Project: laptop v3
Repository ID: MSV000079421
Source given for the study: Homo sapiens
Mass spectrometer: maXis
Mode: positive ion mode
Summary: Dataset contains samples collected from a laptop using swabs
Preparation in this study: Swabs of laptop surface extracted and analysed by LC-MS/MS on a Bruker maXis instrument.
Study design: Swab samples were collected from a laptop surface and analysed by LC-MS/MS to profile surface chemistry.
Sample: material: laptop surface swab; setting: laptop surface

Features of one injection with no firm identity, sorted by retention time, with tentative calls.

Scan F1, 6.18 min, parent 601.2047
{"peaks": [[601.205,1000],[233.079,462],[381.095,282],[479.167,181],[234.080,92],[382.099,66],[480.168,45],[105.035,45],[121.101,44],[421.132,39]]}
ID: Small ions: 121.101 C9H13+.

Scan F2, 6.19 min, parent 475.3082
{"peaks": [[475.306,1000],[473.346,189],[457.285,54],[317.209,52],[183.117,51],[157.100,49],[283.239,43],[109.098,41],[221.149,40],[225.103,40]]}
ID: Small ions: 157.100 C12H13+.

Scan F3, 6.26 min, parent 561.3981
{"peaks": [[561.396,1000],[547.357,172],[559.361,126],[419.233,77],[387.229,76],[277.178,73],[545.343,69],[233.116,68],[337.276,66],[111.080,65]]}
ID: No confident match or formula.

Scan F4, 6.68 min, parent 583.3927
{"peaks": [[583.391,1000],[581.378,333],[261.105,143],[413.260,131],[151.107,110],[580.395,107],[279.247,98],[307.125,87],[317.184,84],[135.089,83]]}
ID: Small ions: 151.107 C5H15N2O3+.

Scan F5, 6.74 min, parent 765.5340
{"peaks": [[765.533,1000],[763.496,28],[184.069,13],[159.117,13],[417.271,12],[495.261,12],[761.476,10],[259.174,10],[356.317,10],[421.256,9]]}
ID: Small ions: 159.117 C12H15+.

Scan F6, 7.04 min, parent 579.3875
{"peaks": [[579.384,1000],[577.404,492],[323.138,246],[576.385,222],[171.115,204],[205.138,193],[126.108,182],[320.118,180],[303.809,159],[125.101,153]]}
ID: No annotation.

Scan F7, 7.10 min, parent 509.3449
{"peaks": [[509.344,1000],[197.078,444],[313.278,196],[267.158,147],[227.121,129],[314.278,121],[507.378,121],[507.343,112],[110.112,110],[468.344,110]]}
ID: Unknown.

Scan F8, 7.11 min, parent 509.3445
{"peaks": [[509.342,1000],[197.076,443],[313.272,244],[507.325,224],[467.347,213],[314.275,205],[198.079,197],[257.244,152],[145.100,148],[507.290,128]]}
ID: Small ions: 145.100 C11H13+.

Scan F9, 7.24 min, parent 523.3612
{"peaks": [[523.362,1000,"C28H52NaO7+ precursor"],[211.095,174],[313.273,167,"C19H37O3+"],[521.346,115],[209.081,51,"C11H13O4+"],[267.122,32],[212.097,32],[314.280,31],[335.250,26],[265.099,20]]}
ID: Best ion formula, uncertain: C28H52NaO7+.

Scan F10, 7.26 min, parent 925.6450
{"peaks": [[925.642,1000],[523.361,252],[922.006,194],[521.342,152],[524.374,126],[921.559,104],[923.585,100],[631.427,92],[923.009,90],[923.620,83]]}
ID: No confident match or formula.

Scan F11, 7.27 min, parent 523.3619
{"peaks": [[523.363,1000,"C28H52NaO7+ precursor"],[521.347,374],[211.093,167,"C9H16NaO4+"],[313.273,118,"C19H37O3+"],[209.079,100,"C9H14NaO4+"],[267.123,54,"C14H19O5+"],[314.274,28],[268.123,21],[212.101,21],[125.097,18]]}
ID: The ion is C28H52NaO7+. Confidence 1.00.

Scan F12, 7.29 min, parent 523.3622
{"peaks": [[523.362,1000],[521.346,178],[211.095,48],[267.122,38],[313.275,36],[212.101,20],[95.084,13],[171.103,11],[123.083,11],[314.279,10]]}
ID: Best ion formula, uncertain: C28H52NaO7+. A better scan would help confirm this.

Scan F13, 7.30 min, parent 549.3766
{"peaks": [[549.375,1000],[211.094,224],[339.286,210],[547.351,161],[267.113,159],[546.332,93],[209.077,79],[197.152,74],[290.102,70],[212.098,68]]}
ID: No annotation.

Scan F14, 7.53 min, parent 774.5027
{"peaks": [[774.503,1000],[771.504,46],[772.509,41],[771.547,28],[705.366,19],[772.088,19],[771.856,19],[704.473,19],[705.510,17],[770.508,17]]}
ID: Best ion formula, uncertain: C44H73NO8P+. A better scan would help confirm this.

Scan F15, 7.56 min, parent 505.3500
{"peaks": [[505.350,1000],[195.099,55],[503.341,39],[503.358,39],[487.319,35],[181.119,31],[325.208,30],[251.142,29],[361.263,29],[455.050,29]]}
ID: Best ion formula, uncertain: C30H49O6+. A better scan would help confirm this.

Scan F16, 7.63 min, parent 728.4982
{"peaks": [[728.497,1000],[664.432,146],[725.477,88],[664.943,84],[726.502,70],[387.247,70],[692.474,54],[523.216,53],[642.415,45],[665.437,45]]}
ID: Mass differences fit 2 H2O to 692.474.

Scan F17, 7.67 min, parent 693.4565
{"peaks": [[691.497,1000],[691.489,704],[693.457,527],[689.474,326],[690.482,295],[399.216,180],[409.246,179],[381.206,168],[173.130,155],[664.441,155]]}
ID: The ion is C37H66NaO10+. A better scan would help confirm this.

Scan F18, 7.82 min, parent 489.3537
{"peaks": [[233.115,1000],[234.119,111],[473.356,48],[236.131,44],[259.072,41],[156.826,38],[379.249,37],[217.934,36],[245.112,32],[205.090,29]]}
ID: Best ion formula, uncertain: C30H49O5+. A better scan would help confirm this.

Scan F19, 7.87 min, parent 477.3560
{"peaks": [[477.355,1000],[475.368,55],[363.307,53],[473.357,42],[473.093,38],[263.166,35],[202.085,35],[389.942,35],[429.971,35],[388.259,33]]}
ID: Best ion formula, uncertain: C29H49O5+. A better scan would help confirm this.

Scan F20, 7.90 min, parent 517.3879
{"peaks": [[261.147,1000,"C16H21O3+"],[517.385,391,"C32H53O5+ precursor"],[233.119,287],[262.148,191],[515.371,120],[515.445,67],[263.151,61],[90.004,54],[107.091,52],[163.114,49]]}
ID: Best ion formula, uncertain: C32H53O5+. Confidence 0.57.

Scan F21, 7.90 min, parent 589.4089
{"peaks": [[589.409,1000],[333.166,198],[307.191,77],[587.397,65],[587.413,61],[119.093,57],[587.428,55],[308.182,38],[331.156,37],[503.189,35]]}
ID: Best ion formula, uncertain: C35H57O7+.

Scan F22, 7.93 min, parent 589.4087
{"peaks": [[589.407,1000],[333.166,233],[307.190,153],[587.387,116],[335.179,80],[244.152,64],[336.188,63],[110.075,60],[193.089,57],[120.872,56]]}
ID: Best ion formula, uncertain: C35H57O7+. A better scan would help confirm this.

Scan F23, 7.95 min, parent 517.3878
{"peaks": [[261.149,1000,"C16H21O3+"],[517.389,365,"C32H53O5+ precursor"],[515.367,173],[262.142,111],[263.163,99,"C16H23O3+"],[235.127,87],[233.118,68,"C14H17O3+"],[185.134,61],[281.144,61],[219.102,58,"C13H15O3+"]]}
ID: Best ion formula, uncertain: C32H53O5+. Confidence 0.58.

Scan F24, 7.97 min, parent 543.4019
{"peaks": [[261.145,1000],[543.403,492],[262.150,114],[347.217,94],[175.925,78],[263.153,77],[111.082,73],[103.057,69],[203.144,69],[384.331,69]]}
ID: Unknown.

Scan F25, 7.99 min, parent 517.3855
{"peaks": [[261.145,1000,"C14H22NaO3+"],[517.383,628,"C30H54NaO5+ precursor"],[262.150,214],[515.370,177],[235.131,147],[236.137,100],[363.227,63],[230.858,62],[307.194,59],[449.314,55]]}
ID: C30H54NaO5+; most likely C30H54O5 as [M+Na]+. No structure assigned. A better scan would help confirm this. Confidence 0.90.

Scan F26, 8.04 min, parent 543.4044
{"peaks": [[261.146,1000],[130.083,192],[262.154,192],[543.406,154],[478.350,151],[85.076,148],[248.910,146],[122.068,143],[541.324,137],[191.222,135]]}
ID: Best ion formula, uncertain: C34H55O5+. Much of the strong signal is not assigned to this ion.

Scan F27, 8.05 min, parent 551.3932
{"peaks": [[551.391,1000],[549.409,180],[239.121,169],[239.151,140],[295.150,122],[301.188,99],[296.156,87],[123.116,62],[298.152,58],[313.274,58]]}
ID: Small ions: 123.116 C9H15+.

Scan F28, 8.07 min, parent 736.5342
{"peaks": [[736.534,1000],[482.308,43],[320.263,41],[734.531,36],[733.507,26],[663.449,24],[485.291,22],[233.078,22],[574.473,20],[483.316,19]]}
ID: The ion is C40H75NNaO9+. This ion alone may not settle the call.

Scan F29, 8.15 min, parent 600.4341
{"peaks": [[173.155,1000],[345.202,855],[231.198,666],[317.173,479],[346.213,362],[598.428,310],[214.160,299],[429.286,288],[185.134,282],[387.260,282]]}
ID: Small ions: 173.155 C10H21O2+.

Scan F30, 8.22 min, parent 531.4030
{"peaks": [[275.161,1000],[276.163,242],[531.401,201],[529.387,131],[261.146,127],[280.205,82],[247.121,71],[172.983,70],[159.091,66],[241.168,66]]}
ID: The ion is C33H55O5+. A better scan would help confirm this. Much of the strong signal is not assigned to this ion.

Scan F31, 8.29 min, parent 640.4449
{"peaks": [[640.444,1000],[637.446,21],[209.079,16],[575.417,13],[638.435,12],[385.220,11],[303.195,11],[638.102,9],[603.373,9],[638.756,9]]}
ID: Best ion formula, uncertain: C37H64NNaO4P+. A better scan would help confirm this.

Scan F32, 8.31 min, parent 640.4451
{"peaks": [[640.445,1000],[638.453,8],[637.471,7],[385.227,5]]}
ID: Best ion formula, uncertain: C37H64NNaO4P+. A better scan would help confirm this.

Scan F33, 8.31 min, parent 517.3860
{"peaks": [[233.117,1000,"C14H17O3+"],[235.129,713,"C12H20NaO3+"],[517.388,312,"C30H54NaO5+ precursor"],[515.362,191],[234.116,159],[261.142,103],[128.065,98],[199.097,90,"C10H15O4+"],[377.304,90],[195.127,86]]}
ID: C30H54NaO5+; most likely C30H54O5 as [M+Na]+. No structure assigned. A better scan would help confirm this. Confidence 0.82.

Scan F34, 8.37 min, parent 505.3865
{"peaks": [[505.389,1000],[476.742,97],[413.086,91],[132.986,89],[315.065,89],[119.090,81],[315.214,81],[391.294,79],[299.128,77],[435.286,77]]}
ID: Best ion formula, uncertain: C31H53O5+. A better scan would help confirm this.
